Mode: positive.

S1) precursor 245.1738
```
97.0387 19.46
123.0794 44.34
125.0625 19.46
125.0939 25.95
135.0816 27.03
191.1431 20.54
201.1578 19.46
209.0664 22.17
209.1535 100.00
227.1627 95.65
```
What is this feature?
Losses from the precursor: H2O to 227.1627, 2 H2O to 209.1535, 3 H2O to 191.1431. Ion formula probably C13H25O4+. It comes off at 169 s.

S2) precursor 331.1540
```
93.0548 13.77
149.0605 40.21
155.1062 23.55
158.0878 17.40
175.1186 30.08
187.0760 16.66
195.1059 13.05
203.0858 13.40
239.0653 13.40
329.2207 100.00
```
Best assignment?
Ion formula C19H23O5+; adduct and structure open. This scan alone may not settle the call. Much of the strong signal is not assigned to this ion. It comes off at 169 s.

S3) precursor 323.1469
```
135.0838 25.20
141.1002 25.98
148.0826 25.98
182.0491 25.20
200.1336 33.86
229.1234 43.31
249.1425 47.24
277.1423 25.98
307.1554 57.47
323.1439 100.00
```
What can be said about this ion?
Losses from the precursor: CH2O2 to 277.1423. Ion formula probably C15H24NaO6+. The call may need more than this one scan. Much of the strong signal is not assigned to this ion. It comes off at 170 s.

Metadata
Organism: Homo sapiens
MS platform: maXis
Preparation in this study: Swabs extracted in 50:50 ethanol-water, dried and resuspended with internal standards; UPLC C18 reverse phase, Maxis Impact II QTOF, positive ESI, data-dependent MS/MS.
Sample metadata: method: reverse phase C18, positive ESI, Maxis Impact II; time: Week 12; material: skin swab, lower back; clinical group: healthy
Project: Lululemon clothes study
